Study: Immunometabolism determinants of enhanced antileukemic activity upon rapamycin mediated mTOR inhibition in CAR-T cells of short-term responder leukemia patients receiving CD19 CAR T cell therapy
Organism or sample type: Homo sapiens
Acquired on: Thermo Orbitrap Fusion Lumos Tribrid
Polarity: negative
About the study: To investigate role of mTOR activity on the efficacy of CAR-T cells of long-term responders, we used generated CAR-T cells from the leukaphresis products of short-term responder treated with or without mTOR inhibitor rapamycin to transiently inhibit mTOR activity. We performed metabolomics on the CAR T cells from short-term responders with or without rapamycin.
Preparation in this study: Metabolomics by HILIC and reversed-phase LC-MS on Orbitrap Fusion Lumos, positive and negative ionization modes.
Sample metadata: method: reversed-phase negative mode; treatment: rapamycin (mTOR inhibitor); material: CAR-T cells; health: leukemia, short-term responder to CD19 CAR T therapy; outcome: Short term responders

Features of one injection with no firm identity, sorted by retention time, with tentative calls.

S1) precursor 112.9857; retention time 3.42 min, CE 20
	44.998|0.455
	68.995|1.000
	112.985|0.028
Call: Likely Trifluoroacetic acid, O=C(O)C(F)(F)F (C2HF3O2, [M-H]-). Likely class: Carboxylic acids and derivatives.
Possible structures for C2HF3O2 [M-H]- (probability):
- Trifluoroacetic acid, O=C(O)C(F)(F)F, p=0.81
- something else, p=0.19
Assigned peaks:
- 68.995 = CF3- (CO2 lost)
- 112.985 = precursor

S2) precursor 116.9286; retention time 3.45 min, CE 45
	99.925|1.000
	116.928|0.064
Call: Likely inorganic or metal-containing ion. This scan alone may not settle the call.

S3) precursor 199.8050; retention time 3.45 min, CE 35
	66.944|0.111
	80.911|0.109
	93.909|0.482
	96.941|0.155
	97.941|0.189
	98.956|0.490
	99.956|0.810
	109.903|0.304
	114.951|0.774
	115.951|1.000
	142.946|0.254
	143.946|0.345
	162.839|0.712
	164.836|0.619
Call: Likely inorganic or metal-containing ion.

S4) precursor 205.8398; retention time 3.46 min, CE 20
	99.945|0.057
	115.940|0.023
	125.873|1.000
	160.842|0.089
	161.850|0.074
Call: Likely inorganic or metal-containing ion.

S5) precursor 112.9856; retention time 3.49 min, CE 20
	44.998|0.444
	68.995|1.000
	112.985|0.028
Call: Likely Trifluoroacetic acid, O=C(O)C(F)(F)F (C2HF3O2, [M-H]-).
Possible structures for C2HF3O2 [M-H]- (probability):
- Trifluoroacetic acid, O=C(O)C(F)(F)F, p=0.81
- something else, p=0.19
Assigned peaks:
- 68.995 = CF3- (CO2 lost)
- 112.985 = precursor

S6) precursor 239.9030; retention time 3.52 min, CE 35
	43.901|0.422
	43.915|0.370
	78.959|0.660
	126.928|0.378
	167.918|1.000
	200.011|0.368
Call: Tentative composition C6HCl3NO3-. This scan alone may not settle the call.
Possible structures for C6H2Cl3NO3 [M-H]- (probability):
- 3,4,6-trichloro-2-nitrophenol, O=[N+]([O-])c1c(O)c(Cl)cc(Cl)c1Cl, p=0.10
- 3,4,5-trichloro-2-oxo-3H-pyridine-6-carboxylic acid, O=C(O)C1=NC(=O)C(Cl)C(Cl)=C1Cl, p=0.03
- something else, p=0.87
Assigned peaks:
- 78.959 = CClO2-
- 167.918 = C4HCl3N- (C2O3 lost)

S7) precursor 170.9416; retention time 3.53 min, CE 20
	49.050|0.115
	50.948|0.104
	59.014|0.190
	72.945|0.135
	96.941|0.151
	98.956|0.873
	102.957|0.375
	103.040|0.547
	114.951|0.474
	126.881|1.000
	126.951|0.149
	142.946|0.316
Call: Likely inorganic or metal-containing ion.

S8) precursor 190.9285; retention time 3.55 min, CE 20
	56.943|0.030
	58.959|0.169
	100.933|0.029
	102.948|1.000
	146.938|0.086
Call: Likely inorganic or metal-containing ion.

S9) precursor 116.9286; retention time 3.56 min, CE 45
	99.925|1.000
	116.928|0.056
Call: Likely inorganic or metal-containing ion. This scan alone may not settle the call.

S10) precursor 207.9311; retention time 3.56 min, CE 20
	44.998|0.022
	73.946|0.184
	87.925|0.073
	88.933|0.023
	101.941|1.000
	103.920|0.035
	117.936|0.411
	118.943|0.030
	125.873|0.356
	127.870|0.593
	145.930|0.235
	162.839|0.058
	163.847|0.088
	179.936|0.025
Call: Likely inorganic or metal-containing ion.

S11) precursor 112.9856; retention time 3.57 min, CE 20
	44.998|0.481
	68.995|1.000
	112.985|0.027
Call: Likely Trifluoroacetic acid, O=C(O)C(F)(F)F (C2HF3O2, [M-H]-).
Possible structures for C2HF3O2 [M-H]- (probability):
- Trifluoroacetic acid, O=C(O)C(F)(F)F, p=0.81
- something else, p=0.19
Assigned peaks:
- 68.995 = CF3- (CO2 lost)
- 112.985 = precursor

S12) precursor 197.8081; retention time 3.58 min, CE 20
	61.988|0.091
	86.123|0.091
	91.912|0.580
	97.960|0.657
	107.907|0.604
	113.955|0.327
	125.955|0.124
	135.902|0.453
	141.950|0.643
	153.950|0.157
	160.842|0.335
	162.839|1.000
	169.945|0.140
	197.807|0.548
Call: Likely inorganic or metal-containing ion.

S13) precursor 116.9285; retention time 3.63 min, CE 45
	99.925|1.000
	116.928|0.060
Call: Likely inorganic or metal-containing ion. This scan alone may not settle the call.

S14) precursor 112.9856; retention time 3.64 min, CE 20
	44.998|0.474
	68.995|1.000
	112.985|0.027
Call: Likely Trifluoroacetic acid, O=C(O)C(F)(F)F (C2HF3O2, [M-H]-). Likely class: Carboxylic acids and derivatives.
Possible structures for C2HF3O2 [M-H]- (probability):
- Trifluoroacetic acid, O=C(O)C(F)(F)F, p=0.81
- something else, p=0.19
Assigned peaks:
- 68.995 = CF3- (CO2 lost)
- 112.985 = precursor

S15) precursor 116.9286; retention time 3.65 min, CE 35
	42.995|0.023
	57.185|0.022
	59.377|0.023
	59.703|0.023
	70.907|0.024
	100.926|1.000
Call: Likely inorganic or metal-containing ion. This scan alone may not settle the call.

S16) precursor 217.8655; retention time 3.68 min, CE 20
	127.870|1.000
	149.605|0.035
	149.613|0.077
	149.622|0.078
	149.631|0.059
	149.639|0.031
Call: Likely inorganic or metal-containing ion. This scan alone may not settle the call.

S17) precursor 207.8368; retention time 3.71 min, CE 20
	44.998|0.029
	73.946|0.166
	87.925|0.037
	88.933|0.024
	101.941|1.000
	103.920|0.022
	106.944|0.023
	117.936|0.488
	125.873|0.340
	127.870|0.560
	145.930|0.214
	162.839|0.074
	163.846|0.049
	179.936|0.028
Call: Likely inorganic or metal-containing ion. The spectrum may be mixed.

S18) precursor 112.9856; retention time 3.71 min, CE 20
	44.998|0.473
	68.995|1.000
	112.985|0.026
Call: Likely Trifluoroacetic acid, O=C(O)C(F)(F)F (C2HF3O2, [M-H]-). Likely class: Carboxylic acids and derivatives.
Possible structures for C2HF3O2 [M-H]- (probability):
- Trifluoroacetic acid, O=C(O)C(F)(F)F, p=0.81
- something else, p=0.19
Assigned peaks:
- 68.995 = CF3- (CO2 lost)
- 112.985 = precursor

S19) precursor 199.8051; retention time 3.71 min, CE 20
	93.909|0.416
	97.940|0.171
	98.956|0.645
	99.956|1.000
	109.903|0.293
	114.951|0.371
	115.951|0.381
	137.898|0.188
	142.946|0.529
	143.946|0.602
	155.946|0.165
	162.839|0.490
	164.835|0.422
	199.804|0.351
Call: Likely inorganic or metal-containing ion.

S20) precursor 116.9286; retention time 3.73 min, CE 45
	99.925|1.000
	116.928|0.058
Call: Likely inorganic or metal-containing ion. This scan alone may not settle the call.

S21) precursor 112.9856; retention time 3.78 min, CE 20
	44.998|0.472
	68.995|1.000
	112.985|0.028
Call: Likely Trifluoroacetic acid, O=C(O)C(F)(F)F (C2HF3O2, [M-H]-).
Possible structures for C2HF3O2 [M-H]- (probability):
- Trifluoroacetic acid, O=C(O)C(F)(F)F, p=0.81
- something else, p=0.19
Assigned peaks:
- 68.995 = CF3- (CO2 lost)
- 112.985 = precursor

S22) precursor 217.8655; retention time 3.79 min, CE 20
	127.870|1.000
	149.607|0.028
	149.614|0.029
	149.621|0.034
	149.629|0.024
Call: Likely inorganic or metal-containing ion. This scan alone may not settle the call.

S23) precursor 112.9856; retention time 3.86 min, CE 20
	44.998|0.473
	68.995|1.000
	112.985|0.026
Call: Likely Trifluoroacetic acid, O=C(O)C(F)(F)F (C2HF3O2, [M-H]-). Likely class: Carboxylic acids and derivatives.
Possible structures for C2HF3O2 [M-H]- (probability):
- Trifluoroacetic acid, O=C(O)C(F)(F)F, p=0.81
- something else, p=0.19
Assigned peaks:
- 68.995 = CF3- (CO2 lost)
- 112.985 = precursor

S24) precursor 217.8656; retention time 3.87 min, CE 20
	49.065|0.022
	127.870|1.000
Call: Likely inorganic or metal-containing ion.

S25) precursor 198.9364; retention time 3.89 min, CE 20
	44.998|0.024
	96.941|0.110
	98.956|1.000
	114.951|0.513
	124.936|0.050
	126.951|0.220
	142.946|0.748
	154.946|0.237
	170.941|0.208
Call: Likely inorganic or metal-containing ion.

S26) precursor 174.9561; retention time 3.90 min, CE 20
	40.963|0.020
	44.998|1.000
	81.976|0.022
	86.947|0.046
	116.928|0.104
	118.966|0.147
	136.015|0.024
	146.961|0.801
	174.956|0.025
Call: Likely inorganic or metal-containing ion.

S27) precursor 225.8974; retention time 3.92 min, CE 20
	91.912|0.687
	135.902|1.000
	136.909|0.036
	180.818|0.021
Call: Likely inorganic or metal-containing ion.

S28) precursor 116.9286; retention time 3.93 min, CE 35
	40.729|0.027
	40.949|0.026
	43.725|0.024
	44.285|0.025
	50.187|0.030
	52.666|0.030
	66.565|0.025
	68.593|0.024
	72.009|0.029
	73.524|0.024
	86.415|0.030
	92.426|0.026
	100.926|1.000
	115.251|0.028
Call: Likely inorganic or metal-containing ion. This scan alone may not settle the call.

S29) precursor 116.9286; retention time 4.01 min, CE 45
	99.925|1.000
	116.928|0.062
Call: Likely inorganic or metal-containing ion. This scan alone may not settle the call.
